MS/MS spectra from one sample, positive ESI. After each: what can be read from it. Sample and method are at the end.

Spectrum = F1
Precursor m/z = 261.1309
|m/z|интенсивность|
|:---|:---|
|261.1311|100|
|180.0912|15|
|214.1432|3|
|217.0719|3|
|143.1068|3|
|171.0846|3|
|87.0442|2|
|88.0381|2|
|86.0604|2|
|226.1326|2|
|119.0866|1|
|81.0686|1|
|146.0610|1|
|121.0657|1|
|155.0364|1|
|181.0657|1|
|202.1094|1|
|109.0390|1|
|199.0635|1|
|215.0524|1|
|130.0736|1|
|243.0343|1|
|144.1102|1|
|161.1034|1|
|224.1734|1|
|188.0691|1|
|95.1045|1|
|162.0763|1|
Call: Ion formula probably C10H22NaO6+. This ion alone may not settle the call. RT = 2.6 min

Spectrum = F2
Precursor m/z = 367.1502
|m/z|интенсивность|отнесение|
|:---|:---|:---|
|229.0973|100|C13H13N2O2+|
|349.1396|79|C17H21N2O6+|
|188.0702|73|C11H10NO2+|
|146.0602|70|C9H8NO+|
|332.1166|58||
|365.1363|33||
|276.1235|27||
|132.0804|27|C9H10N+|
|144.0799|27|C10H10N+|
|118.0641|26|C8H8N+|
|130.0648|24|C9H8N+|
|331.1302|24||
|258.1140|21||
|350.1424|18||
|156.0797|16|C11H10N+|
|143.0728|14|C10H9N+•|
|367.1467|13|precursor|
|230.0925|13|C14H14O3+•|
|218.0643|13||
|303.1359|11||
|277.1272|11||
|168.0805|10|C12H10N+|
|115.0545|9|C9H7+|
|202.0876|9||
|183.0917|9|C12H11N2+|
|167.0710|9||
|189.0726|9||
|333.1170|8||
Call: Likely 1-beta-D-Glucopyranosyl-L-tryptophan, NC(Cc1cn(C2OC(CO)C(O)C(O)C2O)c2ccccc12)C(=O)O or a close isomer (C17H22N2O7, [M+H]+). RT = 2.6 min.
Structure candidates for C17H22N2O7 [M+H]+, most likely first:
- Tryptophan 2-C-mannoside, NC(Cc1c(C2OC(CO)C(O)C(O)C2O)[nH]c2ccccc12)C(=O)O: 30%
- 1-beta-D-Glucopyranosyl-L-tryptophan, NC(Cc1cn(C2OC(CO)C(O)C(O)C2O)c2ccccc12)C(=O)O: 22%
- O=C(O)C1Cc2c([nH]c3ccccc23)C(C(O)C(O)C(O)C(O)CO)N1: 3%
- other: 45%

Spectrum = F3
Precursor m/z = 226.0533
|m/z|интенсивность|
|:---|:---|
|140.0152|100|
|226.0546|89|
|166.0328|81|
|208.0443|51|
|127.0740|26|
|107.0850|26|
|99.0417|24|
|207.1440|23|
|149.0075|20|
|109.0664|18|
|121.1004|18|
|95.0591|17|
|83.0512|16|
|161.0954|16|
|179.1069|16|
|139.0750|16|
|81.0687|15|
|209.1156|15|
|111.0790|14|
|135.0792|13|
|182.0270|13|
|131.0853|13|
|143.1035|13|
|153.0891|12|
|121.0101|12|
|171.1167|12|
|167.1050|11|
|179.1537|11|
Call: Losses from the precursor: C2H4O2 to 166.0328. Low-mass fragments fit 131.0853 C10H11+, 107.0850 C8H11+. RT = 2.8 min

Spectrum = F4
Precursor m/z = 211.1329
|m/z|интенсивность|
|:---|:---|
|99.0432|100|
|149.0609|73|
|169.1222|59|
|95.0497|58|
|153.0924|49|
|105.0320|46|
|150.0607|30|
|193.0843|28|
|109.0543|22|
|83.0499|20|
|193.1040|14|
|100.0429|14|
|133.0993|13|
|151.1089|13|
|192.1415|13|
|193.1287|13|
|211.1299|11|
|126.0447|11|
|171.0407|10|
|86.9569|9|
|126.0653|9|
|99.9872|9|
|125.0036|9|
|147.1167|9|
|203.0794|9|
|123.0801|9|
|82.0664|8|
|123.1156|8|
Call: Composition C12H19O3+; not identified further. RT = 2.8 min

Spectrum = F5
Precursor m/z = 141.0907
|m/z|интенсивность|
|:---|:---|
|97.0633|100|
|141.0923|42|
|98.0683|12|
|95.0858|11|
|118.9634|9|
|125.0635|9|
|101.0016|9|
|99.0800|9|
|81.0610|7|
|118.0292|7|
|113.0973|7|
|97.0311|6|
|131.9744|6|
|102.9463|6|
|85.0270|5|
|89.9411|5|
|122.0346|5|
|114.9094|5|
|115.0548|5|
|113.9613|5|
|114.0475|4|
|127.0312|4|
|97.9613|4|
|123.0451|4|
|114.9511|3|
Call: Composition C8H13O2+; not identified further. This scan alone may not settle the call. RT = 2.6 min

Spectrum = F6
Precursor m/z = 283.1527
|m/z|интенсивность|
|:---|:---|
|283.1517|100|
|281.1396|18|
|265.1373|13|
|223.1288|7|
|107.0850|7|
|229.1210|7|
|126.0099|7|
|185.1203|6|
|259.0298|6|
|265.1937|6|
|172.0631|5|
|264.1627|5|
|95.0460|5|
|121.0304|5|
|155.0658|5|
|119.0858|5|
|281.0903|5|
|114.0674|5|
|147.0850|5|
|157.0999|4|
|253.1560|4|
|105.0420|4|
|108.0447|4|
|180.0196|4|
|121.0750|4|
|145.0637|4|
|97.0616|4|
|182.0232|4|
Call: Losses from the precursor: 3 H2O to 229.1210. Low-mass fragments fit 119.0858 C9H11+, 107.0850 C8H11+. RT = 2.8 min

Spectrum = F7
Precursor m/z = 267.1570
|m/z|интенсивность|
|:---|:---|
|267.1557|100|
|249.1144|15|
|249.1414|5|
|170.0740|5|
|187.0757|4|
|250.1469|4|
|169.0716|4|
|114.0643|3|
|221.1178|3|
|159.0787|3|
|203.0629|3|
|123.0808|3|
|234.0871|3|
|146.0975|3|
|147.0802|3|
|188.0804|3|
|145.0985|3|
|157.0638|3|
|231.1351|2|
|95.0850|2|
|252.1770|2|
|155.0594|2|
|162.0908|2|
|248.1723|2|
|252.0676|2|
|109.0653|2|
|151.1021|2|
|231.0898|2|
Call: Losses from the precursor: 2 H2O to 231.1351. Low-mass fragments fit 169.0716 C6H9N4O2+, 95.0850 C7H11+. RT = 2.9 min

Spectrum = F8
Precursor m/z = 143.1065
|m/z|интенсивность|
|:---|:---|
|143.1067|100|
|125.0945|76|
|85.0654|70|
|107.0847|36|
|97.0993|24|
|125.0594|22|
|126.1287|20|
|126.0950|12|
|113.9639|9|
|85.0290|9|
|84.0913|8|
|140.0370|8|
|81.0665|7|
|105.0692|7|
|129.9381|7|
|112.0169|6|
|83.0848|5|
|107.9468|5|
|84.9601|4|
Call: Composition C8H15O2+; not identified further. This scan alone may not settle the call. RT = 2.7 min

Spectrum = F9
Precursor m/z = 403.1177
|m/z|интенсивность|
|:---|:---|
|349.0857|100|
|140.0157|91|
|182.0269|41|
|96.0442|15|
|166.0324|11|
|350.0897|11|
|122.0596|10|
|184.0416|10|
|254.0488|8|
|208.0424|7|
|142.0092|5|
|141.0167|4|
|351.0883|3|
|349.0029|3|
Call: Losses from the precursor: 3 H2O to 349.0857. Low-mass fragments fit 122.0596 C7H8NO+, 96.0442 C5H6NO+. RT = 2.5 min

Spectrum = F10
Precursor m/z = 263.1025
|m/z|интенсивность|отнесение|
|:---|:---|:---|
|245.0919|100|C13H13N2O3+|
|91.0537|81|C7H7+|
|203.0820|49|C11H11N2O2+|
|120.0810|48|C8H10N+|
|175.0857|41|C10H11N2O+|
|130.0638|37||
|246.0956|19||
|116.0705|18|C5H10NO2+|
|147.0879|9||
|158.0611|9||
|263.1005|8|precursor|
|204.0842|8||
|121.0824|7||
|157.0755|6|C10H9N2+|
|93.0719|6||
|131.0657|5||
|176.0872|5||
|92.0568|5||
|144.0793|5||
|121.0666|4||
|88.0389|4|C3H6NO2+|
|164.0677|4||
|84.0431|4||
|95.0487|4||
|164.1054|3||
|202.1047|3||
|91.0223|3||
Call: Tentatively O=C(O)CC1NC(=O)C(Cc2ccccc2)NC1=O or a related isomer (C13H14N2O4, [M+H]+). Likely class: Carboxylic acids and derivatives. RT = 2.7 min.
Structure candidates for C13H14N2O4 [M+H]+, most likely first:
- O=C(O)CC1NC(=O)C(Cc2ccccc2)NC1=O: 64%
- 6-amino-3-benzyl-1,4-oxazocane-2,5,8-trione, NC1CC(=O)OC(=O)C(Cc2ccccc2)NC1=O: 6%
- other: 30%

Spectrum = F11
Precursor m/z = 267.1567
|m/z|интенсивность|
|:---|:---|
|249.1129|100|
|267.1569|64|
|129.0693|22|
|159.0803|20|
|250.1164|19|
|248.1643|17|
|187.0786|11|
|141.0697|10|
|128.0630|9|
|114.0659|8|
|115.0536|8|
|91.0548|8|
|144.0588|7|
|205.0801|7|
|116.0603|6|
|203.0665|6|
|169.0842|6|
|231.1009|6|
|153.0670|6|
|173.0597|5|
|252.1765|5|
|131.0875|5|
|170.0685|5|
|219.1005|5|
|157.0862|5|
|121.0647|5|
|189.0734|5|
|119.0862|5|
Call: Low-mass fragments fit 114.0659 C4H8N3O+. RT = 2.8 min

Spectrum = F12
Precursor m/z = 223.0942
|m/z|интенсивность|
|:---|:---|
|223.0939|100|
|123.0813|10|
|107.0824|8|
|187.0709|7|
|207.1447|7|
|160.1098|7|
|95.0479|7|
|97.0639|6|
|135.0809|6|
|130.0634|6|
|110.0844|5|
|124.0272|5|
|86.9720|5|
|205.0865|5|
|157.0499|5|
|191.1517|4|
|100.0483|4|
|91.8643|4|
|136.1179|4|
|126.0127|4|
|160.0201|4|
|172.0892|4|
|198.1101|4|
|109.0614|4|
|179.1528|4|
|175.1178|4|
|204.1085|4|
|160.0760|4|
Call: Ion formula probably C10H16NaO4+. This scan alone may not settle the call. RT = 2.7 min

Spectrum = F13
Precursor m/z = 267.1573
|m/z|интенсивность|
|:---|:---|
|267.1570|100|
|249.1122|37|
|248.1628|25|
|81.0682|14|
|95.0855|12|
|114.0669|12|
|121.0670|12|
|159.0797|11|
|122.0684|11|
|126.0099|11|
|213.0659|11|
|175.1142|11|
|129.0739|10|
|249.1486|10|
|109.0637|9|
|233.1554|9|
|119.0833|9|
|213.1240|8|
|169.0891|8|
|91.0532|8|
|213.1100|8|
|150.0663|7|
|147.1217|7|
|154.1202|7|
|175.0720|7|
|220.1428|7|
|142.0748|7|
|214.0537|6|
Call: Low-mass fragments fit 95.0855 C7H11+. RT = 2.9 min

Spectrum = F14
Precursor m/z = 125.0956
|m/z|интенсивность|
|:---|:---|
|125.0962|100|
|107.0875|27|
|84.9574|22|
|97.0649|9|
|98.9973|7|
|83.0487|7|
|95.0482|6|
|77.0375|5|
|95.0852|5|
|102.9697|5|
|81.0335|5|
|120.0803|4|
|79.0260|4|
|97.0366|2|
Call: Losses from the precursor: C2H4 to 97.0649, CH2O to 95.0852, C3H6 to 83.0487. Low-mass fragments fit 97.0649 C6H9O+, 95.0852 C7H11+, 83.0487 C5H7O+, 81.0335 C5H5O+. RT = 2.6 min

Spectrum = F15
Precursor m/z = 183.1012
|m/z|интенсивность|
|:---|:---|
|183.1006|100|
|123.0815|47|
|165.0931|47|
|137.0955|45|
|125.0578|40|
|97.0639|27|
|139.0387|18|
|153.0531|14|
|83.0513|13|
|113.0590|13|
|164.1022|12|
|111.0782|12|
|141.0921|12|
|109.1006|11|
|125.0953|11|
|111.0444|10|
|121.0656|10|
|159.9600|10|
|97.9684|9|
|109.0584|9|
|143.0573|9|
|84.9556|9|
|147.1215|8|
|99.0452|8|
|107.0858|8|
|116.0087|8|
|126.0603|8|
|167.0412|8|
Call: Ion formula probably C10H15O3+. RT = 2.8 min

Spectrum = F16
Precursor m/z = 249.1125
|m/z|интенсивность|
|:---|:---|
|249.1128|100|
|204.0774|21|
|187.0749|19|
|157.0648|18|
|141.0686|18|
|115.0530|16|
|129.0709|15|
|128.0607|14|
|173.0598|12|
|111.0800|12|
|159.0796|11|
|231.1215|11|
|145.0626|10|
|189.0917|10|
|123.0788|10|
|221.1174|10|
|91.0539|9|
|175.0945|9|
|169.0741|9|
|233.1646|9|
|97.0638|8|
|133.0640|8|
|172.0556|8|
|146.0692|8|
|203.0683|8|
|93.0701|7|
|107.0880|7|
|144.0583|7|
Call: Ion formula probably C14H17O4+. RT = 2.8 min

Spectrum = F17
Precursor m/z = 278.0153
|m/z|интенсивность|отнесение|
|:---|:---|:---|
|198.0589|100|C9H12NO2S+|
|156.0476|64|C7H10NOS+|
|108.0436|45|C6H6NO+|
|109.0521|14|C6H7NO+•|
|199.0615|14||
|150.0571|8||
|141.0253|7||
|157.0503|4||
|151.0609|4||
|278.0156|3|precursor|
Call: Tentatively 3-(methylthio)acetaminophen sulfate, CSc1cc(NC(C)=O)ccc1OS(=O)(=O)O (C9H11NO5S2, [M+H]+). Likely class: Organic sulfuric acids and derivatives. RT = 2.7 min.
Structure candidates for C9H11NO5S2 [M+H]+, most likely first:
- 3-(methylthio)acetaminophen sulfate, CSc1cc(NC(C)=O)ccc1OS(=O)(=O)O: 56%
- other: 44%

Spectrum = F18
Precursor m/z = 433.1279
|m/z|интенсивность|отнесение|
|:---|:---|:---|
|140.0159|100|C6H6NOS+|
|379.0965|78||
|349.0861|63||
|182.0272|35|C8H8NO2S+|
|208.0434|20||
|415.1169|19|C17H23N2O8S+|
|271.0742|16|C11H15N2O4S+|
|380.0990|12||
|110.0594|11|C6H8NO+|
|397.1078|11||
|361.0837|11|C17H17N2O5S+|
|317.0955|10|C16H17N2O3S+|
|153.0778|10|C8H11NO2+•|
|350.0900|10||
|154.0316|9|C7H8NOS+|
|196.0422|9|C9H10NO2S+|
|135.0676|8||
|254.0470|7|C11H12NO4S+|
|141.0193|7||
|166.0322|6|C8H8NOS+|
|184.0423|5|C8H10NO2S+|
|96.0441|5|C5H6NO+|
|134.0587|5||
|225.0694|5|C10H13N2O2S+|
|381.0962|4||
|142.0305|3||
|142.0124|3||
|152.0699|3||
Call: C17H25N2O9S+; most likely C17H24N2O9S as [M+H]+. No structure assigned. RT = 2.6 min.
Structure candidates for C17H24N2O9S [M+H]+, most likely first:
- CC(=O)Nc1ccc(O)c(SCC(NCC(=O)C(O)C(O)C(O)CO)C(=O)O)c1 (in silico): 11%
- other: 89%

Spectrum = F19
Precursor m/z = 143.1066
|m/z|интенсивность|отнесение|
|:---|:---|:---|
|143.1065|100|precursor|
|125.0958|81|C8H13O+|
|97.1011|32|C7H13+|
|107.0856|29|C8H11+|
|85.0643|28|C5H9O+|
|83.0842|14||
|98.0667|7||
|126.0978|5||
|83.0457|5||
|97.0637|4|C6H9O+|
|81.0704|4|C6H9+|
|108.0878|3||
|102.0247|3||
|99.0695|3||
Call: C8H15O2+; most likely C8H14O2 as [M+H]+. No structure assigned. RT = 2.6 min

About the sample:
Species: Homo sapiens
Mass spectrometer: maXis
Study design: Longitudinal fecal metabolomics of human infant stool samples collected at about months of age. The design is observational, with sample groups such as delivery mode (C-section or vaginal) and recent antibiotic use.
This injection: treatment: antibiotic use within <6 months; extract: 90% EtOH; material: stool; clinical group: vaginal birth
Study: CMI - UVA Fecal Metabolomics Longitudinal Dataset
